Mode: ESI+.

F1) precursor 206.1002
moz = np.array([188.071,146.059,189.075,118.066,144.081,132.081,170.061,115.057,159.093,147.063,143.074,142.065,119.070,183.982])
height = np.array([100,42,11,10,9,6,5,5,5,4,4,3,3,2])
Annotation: Fragments with one fitting formula: 144.081 C10H10N+, 132.081 C9H10N+, 118.066 C8H8N+. Retention 57 s.

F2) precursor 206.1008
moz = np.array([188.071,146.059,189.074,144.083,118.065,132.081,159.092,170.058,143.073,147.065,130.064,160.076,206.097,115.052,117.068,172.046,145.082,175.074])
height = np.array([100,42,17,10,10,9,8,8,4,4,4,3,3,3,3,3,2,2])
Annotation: Fragments with one fitting formula: 132.081 C9H10N+, 118.065 C8H8N+. Retention 61 s.

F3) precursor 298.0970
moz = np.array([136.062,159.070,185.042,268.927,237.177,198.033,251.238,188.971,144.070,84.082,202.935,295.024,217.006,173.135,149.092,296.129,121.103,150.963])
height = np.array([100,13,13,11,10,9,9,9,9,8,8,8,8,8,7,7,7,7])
assignment = ["C5H6N5+ loss of C6H10O3S","C5H11N4S+ loss of C6H5NO3","","","","C7H8N3O2S+ loss of C4H8N2O","","","","C5H10N+","","","","","C5H13N2O3+ loss of C6H3N3S","","",""]
Annotation: Tentatively 5'-methylthioadenosine, CSCC1OC(n2cnc3c(N)ncnc32)C(O)C1O (C11H15N5O3S, [M+H]+). This scan alone may not settle the call. Retention 62 s.
Structure candidates for C11H15N5O3S [M+H]+, most likely first: 5'-methylthioadenosine, CSCC1OC(n2cnc3c(N)ncnc32)C(O)C1O: 0.52; CSC1C(O)C(CO)OC1n1cnc2c(N)ncnc21: 0.12; CC1(n2cnc3c(N)ncnc32)OC(CO)C(O)C1S: 0.05; something else: 0.31

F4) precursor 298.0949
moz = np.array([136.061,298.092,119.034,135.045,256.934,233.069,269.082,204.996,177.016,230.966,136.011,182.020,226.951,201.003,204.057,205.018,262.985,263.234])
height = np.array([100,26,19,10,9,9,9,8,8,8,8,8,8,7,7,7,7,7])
assignment = ["C5H6N5+ loss of C6H10O3S","","","C8H7O2+ loss of C3H9N5OS","","","","","","","","","","","","C8H5N4OS+ loss of C3H11NO2","",""]
Annotation: C11H16N5O3S+; most likely C11H15N5O3S as [M+H]+. No structure assigned. This scan alone may not settle the call. Retention 64 s.
Structure candidates for C11H15N5O3S [M+H]+, most likely first: 5'-methylthioadenosine, CSCC1OC(n2cnc3c(N)ncnc32)C(O)C1O: 0.18; CSC1C(O)C(CO)OC1n1cnc2c(N)ncnc21: 0.05; something else: 0.77

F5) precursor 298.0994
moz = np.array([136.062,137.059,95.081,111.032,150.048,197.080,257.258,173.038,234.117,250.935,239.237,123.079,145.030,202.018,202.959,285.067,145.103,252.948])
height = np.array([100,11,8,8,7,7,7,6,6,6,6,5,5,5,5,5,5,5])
assignment = ["C5H6N5+ loss of C6H10O3S","C8H9O2+ loss of C3H7N5OS","","","","","","C6H9N2O2S+ loss of C5H7N3O","","","","","","","","","",""]
Annotation: Tentatively 5'-methylthioadenosine, CSCC1OC(n2cnc3c(N)ncnc32)C(O)C1O or a related isomer (C11H15N5O3S, [M+H]+). This scan alone may not settle the call. Retention 66 s.
Structure candidates for C11H15N5O3S [M+H]+, most likely first: 5'-methylthioadenosine, CSCC1OC(n2cnc3c(N)ncnc32)C(O)C1O: 0.19; something else: 0.81

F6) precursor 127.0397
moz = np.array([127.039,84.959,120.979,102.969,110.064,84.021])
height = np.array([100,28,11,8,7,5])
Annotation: Best ion formula, uncertain: C6H7O3+. This scan alone may not settle the call. Retention 76 s.

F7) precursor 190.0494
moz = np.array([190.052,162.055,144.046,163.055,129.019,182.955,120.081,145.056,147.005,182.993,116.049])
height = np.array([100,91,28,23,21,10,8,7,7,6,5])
assignment = ["C10H8NO3+ (precursor)","C9H8NO2+ loss of CO","C9H6NO+ loss of CH2O2","","","","","","","","C8H6N+ loss of C2H2O3"]
Annotation: C10H8NO3+; most likely C10H7NO3 as [M+H]+. No structure assigned. This scan alone may not settle the call. Retention 81 s.
Structure candidates for C10H7NO3 [M+H]+, most likely first: Kynurenic acid, O=C(O)c1cc(=O)c2ccccc2[nH]1: 0.23; 8-hydroxy-2-quinolinecarboxylic acid, O=C(O)c1ccc2cccc(O)c2n1: 0.06; something else: 0.71

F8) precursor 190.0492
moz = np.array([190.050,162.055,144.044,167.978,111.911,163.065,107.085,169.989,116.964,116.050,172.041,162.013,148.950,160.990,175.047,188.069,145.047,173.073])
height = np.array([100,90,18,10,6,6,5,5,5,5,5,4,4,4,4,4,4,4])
assignment = ["C10H8NO3+ (precursor)","C9H8NO2+ loss of CO","C9H6NO+ loss of CH2O2","","","","","","","C8H6N+ loss of C2H2O3","","","","","","","",""]
Annotation: C10H8NO3+; most likely C10H7NO3 as [M+H]+. No structure assigned. This scan alone may not settle the call. Retention 82 s.
Structure candidates for C10H7NO3 [M+H]+, most likely first: Kynurenic acid, O=C(O)c1cc(=O)c2ccccc2[nH]1: 0.45; 8-hydroxy-2-quinolinecarboxylic acid, O=C(O)c1ccc2cccc(O)c2n1: 0.06; something else: 0.49

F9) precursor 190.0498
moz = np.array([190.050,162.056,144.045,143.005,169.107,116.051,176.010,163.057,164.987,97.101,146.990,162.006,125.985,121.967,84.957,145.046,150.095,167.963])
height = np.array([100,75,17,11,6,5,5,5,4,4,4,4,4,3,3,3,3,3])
assignment = ["C10H8NO3+ (precursor)","C9H8NO2+ loss of CO","C9H6NO+ loss of CH2O2","","","C8H6N+ loss of C2H2O3","","","","","","","","","","","",""]
Annotation: C10H8NO3+; most likely C10H7NO3 as [M+H]+. No structure assigned. This scan alone may not settle the call. Retention 85 s.
Structure candidates for C10H7NO3 [M+H]+, most likely first: Kynurenic acid, O=C(O)c1cc(=O)c2ccccc2[nH]1: 0.25; 8-hydroxy-2-quinolinecarboxylic acid, O=C(O)c1ccc2cccc(O)c2n1: 0.07; something else: 0.68

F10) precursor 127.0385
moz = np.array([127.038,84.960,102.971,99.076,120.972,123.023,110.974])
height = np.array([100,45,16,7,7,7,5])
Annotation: Best ion formula, uncertain: C6H7O3+. This scan alone may not settle the call. Retention 86 s.

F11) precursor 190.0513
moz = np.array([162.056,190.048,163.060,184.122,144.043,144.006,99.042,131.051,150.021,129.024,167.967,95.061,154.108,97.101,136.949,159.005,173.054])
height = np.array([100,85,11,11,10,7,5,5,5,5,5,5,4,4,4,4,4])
assignment = ["C9H8NO2+ loss of CO","C10H8NO3+ (precursor)","","","C9H6NO+ loss of CH2O2","","","","","","","","","","","",""]
Annotation: Tentatively Kynurenic acid, O=C(O)c1cc(=O)c2ccccc2[nH]1 (C10H7NO3, [M+H]+). This scan alone may not settle the call. Retention 87 s.
Structure candidates for C10H7NO3 [M+H]+, most likely first: Kynurenic acid, O=C(O)c1cc(=O)c2ccccc2[nH]1: 0.59; 8-hydroxy-2-quinolinecarboxylic acid, O=C(O)c1ccc2cccc(O)c2n1: 0.04; something else: 0.37

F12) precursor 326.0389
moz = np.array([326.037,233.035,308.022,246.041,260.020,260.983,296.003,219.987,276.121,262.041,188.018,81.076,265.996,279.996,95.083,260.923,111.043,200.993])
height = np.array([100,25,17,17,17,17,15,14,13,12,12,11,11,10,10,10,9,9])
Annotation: Best ion formula, uncertain: C11H12N5O3S2+. This scan alone may not settle the call. Retention 89 s.

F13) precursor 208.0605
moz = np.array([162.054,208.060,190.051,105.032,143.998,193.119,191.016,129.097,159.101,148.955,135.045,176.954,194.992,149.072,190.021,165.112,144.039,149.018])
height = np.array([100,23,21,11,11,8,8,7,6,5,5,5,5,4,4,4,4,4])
assignment = ["C9H8NO2+ loss of CH2O2","C10H10NO4+ (precursor)","C10H8NO3+ loss of H2O","","","","","","","","C8H7O2+ loss of C2H3NO2","","","","","","",""]
Annotation: C10H10NO4+; most likely C10H9NO4 as [M+H]+. No structure assigned. This scan alone may not settle the call. Retention 91 s.
Structure candidates for C10H9NO4 [M+H]+, most likely first: 2-(6-hydroxy-2-oxo-1,3-dihydroindol-3-yl)acetic acid, O=C(O)CC1C(=O)Nc2cc(O)ccc21: 0.06; 2-(7-hydroxy-2-oxo-1,3-dihydroindol-3-yl)acetic acid, O=C(O)CC1C(=O)Nc2c(O)cccc21: 0.06; 2-(5-hydroxy-2-oxo-1,3-dihydroindol-3-yl)acetic acid, O=C(O)CC1C(=O)Nc2ccc(O)cc21 (in silico): 0.04; something else: 0.84

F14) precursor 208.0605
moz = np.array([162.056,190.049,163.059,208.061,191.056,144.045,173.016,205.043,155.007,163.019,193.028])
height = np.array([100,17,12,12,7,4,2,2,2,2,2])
assignment = ["C9H8NO2+ loss of CH2O2","C10H8NO3+ loss of H2O","","C10H10NO4+ (precursor)","","","","","","",""]
Annotation: C10H10NO4+; most likely C10H9NO4 as [M+H]+. No structure assigned. This scan alone may not settle the call. Retention 93 s.
Structure candidates for C10H9NO4 [M+H]+, most likely first: 2-(6-hydroxy-2-oxo-1,3-dihydroindol-3-yl)acetic acid, O=C(O)CC1C(=O)Nc2cc(O)ccc21: 0.15; 2-(5-hydroxy-2-oxo-1,3-dihydroindol-3-yl)acetic acid, O=C(O)CC1C(=O)Nc2ccc(O)cc21 (in silico): 0.06; something else: 0.79

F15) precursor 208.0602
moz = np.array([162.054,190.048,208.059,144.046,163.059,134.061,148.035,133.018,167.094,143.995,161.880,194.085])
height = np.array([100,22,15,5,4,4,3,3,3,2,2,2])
assignment = ["C9H8NO2+ loss of CH2O2","","C10H10NO4+ (precursor)","C9H6NO+ loss of CH2O2 + H2O","","","","","","","",""]
Annotation: C10H10NO4+; most likely C10H9NO4 as [M+H]+. No structure assigned. This scan alone may not settle the call. Retention 97 s.

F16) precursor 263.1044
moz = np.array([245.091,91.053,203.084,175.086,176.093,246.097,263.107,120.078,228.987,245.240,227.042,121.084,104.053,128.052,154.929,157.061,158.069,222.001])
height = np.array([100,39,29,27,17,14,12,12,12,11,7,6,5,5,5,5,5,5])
assignment = ["C13H13N2O3+ loss of H2O","C7H7+ loss of C6H8N2O4","","C10H11N2O+ loss of C3H4O3","","","","","","","","","","","","C6H9N2O3+ loss of C7H6O","",""]
Annotation: Best ion formula, uncertain: C13H15N2O4+. This scan alone may not settle the call. Retention 108 s.

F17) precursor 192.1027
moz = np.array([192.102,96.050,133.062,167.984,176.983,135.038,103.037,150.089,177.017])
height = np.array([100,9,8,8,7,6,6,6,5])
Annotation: Best ion formula, uncertain: C11H14NO2+. This scan alone may not settle the call. Retention 124 s.

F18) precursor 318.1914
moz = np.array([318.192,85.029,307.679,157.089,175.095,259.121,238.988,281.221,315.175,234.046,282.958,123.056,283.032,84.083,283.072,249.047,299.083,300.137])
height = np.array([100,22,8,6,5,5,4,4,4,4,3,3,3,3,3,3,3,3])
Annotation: Composition C15H28NO6+; not identified further. This scan alone may not settle the call. Retention 126 s.

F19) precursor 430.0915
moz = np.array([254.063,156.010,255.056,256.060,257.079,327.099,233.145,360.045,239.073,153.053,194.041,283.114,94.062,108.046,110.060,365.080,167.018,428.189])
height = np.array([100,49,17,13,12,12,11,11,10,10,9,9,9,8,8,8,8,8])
assignment = ["","C6H6NO2S+","","","","C14H19N2O5S+ loss of C2HNO4","","","C12H15O3S+ loss of C4H5N3O6","","C4H8N3O6+","","","C6H6NO+","C6H8NO+","","C4H7O7+",""]
Annotation: Tentatively Cc1cc(N(C2OC(C(=O)O)C(O)C(O)C2O)S(=O)(=O)c2ccc(N)cc2)no1 (C16H19N3O9S, [M+H]+). This scan alone may not settle the call. Retention 127 s.
Structure candidates for C16H19N3O9S [M+H]+, most likely first: Cc1cc(N(C2OC(C(=O)O)C(O)C(O)C2O)S(=O)(=O)c2ccc(N)cc2)no1: 0.66; Cc1cc(N(C(=O)C2OC(O)C(O)C(O)C2O)S(=O)(=O)c2ccc(N)cc2)no1: 0.03; something else: 0.31

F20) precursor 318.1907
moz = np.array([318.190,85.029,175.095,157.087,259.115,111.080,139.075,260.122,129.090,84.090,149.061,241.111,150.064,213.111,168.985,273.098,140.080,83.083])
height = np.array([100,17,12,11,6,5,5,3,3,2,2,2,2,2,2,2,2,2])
assignment = ["C15H28NO6+ (precursor)","C4H5O2+","","","","C7H11O+","C8H11O2+ loss of C7H17NO4","","C7H13O2+ loss of C8H15NO4","","C9H9O2+ loss of C6H19NO4","","","C11H17O4+ loss of C4H11NO2","","","",""]
Annotation: A weak lead: CAR 8:1;O2, C15H27NO6, [M+H]+. Retention 128 s.

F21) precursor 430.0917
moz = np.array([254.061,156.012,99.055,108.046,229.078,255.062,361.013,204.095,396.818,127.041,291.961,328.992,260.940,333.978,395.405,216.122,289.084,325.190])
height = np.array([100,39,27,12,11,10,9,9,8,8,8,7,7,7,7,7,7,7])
assignment = ["C10H12N3O3S+ loss of C6H8O6","C6H6NO2S+","C4H7N2O+","","C16H9N2+","","","","","","","","","","","","",""]
Annotation: Tentatively Cc1cc(N(C2OC(C(=O)O)C(O)C(O)C2O)S(=O)(=O)c2ccc(N)cc2)no1 (C16H19N3O9S, [M+H]+). This scan alone may not settle the call. Retention 128 s.
Structure candidates for C16H19N3O9S [M+H]+, most likely first: Cc1cc(N(C2OC(C(=O)O)C(O)C(O)C2O)S(=O)(=O)c2ccc(N)cc2)no1: 0.67; Cc1cc(N(C(=O)C2OC(O)C(O)C(O)C2O)S(=O)(=O)c2ccc(N)cc2)no1: 0.03; something else: 0.30

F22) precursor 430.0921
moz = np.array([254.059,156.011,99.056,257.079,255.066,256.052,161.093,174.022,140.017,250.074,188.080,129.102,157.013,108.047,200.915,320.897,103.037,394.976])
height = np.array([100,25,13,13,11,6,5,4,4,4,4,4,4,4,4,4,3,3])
assignment = ["C10H12N3O3S+ loss of C6H8O6","C6H6NO2S+","C4H7N2O+","","","C13H10N3OS+ loss of C3H10O8","C6H13N2O3+","C6H8NO3S+","C6H6NOS+","C9H16NO5S+ loss of C7H4N2O4","","","","","","","",""]
Annotation: Tentatively Cc1cc(N(C2OC(C(=O)O)C(O)C(O)C2O)S(=O)(=O)c2ccc(N)cc2)no1 (C16H19N3O9S, [M+H]+). This scan alone may not settle the call. Retention 129 s.
Structure candidates for C16H19N3O9S [M+H]+, most likely first: Cc1cc(N(C2OC(C(=O)O)C(O)C(O)C2O)S(=O)(=O)c2ccc(N)cc2)no1: 0.66; Cc1cc(N(C(=O)C2OC(O)C(O)C(O)C2O)S(=O)(=O)c2ccc(N)cc2)no1: 0.03; something else: 0.31

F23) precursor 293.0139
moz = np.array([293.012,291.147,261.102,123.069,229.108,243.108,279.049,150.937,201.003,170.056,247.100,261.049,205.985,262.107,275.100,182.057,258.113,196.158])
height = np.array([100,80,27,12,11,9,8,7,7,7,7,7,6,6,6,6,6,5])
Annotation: Best ion formula, uncertain: C9H10N4NaO2S2+. This scan alone may not settle the call. Retention 133 s.

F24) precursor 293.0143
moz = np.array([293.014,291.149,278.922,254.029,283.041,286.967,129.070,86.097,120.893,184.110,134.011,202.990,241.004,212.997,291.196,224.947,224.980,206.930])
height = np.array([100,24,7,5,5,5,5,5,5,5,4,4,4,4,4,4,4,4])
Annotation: Best ion formula, uncertain: C9H10N4NaO2S2+. This scan alone may not settle the call. Retention 134 s.

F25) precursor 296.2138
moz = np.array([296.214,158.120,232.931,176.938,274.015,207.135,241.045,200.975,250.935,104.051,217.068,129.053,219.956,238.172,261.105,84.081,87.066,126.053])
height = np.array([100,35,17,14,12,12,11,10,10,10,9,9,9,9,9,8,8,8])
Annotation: Fragments with one fitting formula: 104.051 C7H6N+, 84.081 C5H10N+. Often a marker: 84.081 (lysine or pipecolate immonium); isomers are possible. Retention 136 s.

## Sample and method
Organism or sample type: Homo sapiens
Acquired on: impact
Extract: ethanol-water (9:1)
Time: day 12
Material: feces
Clinical group: healthy
Method: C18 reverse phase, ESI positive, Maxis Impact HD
Study: Malawi Legume Study
